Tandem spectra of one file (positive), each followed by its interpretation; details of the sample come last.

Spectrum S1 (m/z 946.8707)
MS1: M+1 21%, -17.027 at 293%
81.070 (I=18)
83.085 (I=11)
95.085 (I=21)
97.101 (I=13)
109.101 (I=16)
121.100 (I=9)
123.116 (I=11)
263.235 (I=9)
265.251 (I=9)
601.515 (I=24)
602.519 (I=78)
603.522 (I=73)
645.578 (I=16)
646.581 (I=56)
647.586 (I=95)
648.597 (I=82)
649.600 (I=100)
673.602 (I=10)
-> Composition C60H114NO6+; not identified further. What was isolated is the M+2 isotope of that ion. (p = 0.93). It comes off at 935 s. Collision energy 27.

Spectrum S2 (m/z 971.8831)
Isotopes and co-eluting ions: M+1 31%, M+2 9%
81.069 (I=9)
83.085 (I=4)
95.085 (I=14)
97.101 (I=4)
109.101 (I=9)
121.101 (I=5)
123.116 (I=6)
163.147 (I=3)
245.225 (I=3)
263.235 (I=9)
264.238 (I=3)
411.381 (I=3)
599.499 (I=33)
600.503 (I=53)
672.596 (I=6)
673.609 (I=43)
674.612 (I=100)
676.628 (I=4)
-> Ion formula probably C62H116NO6+. It comes off at 936 s. Collision energy 27.

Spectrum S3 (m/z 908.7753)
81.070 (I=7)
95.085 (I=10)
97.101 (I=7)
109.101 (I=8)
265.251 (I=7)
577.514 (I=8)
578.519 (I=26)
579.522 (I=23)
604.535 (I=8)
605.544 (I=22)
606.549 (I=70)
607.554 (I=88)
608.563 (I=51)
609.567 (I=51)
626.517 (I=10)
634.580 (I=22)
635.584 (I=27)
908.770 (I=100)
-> Ion formula probably C57H104NaO6+. What was isolated is the M+1 isotope of that ion. It comes off at 937 s. Collision energy 27.

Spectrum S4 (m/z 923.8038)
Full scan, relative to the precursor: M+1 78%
406.780 (I=1)
406.810 (I=1)
474.979 (I=1)
575.504 (I=1) (C37H67O4+)
597.483 (I=3) (C37H66NaO4+)
603.532 (I=2)
617.551 (I=1) (C40H73O4+)
619.560 (I=4)
621.575 (I=2)
625.512 (I=5) (C39H70NaO4+)
641.543 (I=7)
643.562 (I=2)
653.539 (I=1) (C41H74NaO4+)
667.561 (I=2) (C42H76NaO4+)
681.574 (I=1) (C43H78NaO4+)
855.737 (I=8) (C53H100NaO6+ (loss of C5H8))
894.282 (I=1)
923.798 (I=100) (C58H108NaO6+ (precursor))
-> Ion formula probably C58H108NaO6+. It comes off at 938 s. Collision energy 27.

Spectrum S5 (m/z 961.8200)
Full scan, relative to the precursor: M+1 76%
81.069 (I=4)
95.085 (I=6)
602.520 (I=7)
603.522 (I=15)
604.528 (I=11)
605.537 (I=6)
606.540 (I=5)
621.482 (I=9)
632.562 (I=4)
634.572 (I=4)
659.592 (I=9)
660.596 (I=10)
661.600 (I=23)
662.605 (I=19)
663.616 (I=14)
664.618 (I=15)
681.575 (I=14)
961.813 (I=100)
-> Ion formula probably C61H110NaO6+. It comes off at 938 s. Collision energy 27.

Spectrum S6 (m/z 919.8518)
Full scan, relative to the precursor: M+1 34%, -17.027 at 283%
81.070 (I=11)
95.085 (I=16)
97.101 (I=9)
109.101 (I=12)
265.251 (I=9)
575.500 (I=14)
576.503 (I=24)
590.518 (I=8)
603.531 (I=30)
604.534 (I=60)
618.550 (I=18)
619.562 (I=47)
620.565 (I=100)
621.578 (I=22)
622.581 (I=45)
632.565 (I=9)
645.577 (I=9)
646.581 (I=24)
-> Ion formula probably C58H112NO6+. It comes off at 939 s. Collision energy 27.

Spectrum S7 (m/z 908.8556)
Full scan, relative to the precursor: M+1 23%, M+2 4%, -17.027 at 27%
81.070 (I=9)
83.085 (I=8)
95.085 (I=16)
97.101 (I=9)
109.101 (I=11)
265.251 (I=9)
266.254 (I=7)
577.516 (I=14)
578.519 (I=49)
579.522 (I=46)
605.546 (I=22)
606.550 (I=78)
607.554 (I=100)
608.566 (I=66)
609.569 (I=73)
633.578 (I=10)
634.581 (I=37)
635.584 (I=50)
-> Ion formula probably C57H112NO6+. What was isolated is the M+2 isotope of that ion. (p = 0.75). It comes off at 940 s. Collision energy 27.

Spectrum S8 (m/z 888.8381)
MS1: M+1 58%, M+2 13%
81.069 (I=18) (C6H9+)
83.085 (I=21) (C6H11+)
85.101 (I=40) (C6H13+)
95.085 (I=19) (C7H11+)
97.101 (I=25) (C7H13+)
109.101 (I=20) (C8H13+)
111.116 (I=9) (C8H15+)
121.100 (I=11) (C9H13+)
123.116 (I=13) (C9H15+)
263.235 (I=11) (C18H31O+)
265.251 (I=12) (C18H33O+)
575.501 (I=15) (C37H67O4+)
589.513 (I=45) (C38H69O4+)
589.553 (I=82) (C39H73O3+)
591.529 (I=36) (C38H71O4+)
591.568 (I=96) (C39H75O3+)
601.515 (I=100)
603.530 (I=39) (C39H71O4+)
-> Composition C57H110NO5+; not identified further. Likely class: Glycerolipids. (p = 0.95). It comes off at 940 s. Collision energy 27.

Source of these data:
Organism or sample type: Helicoverpa armigera
Mass spectrometer: Thermo Fusion Tribrid Orbitrap
This injection: time: early response (0.5-6 h); medium: artificial diet; treatment: artificial diet (control); method: positive mode; material: whole larvae; chromatography: Reversed phase; ACQUITY UPLC HSS T3 (100 x 2.1mm,1.8um)
Project: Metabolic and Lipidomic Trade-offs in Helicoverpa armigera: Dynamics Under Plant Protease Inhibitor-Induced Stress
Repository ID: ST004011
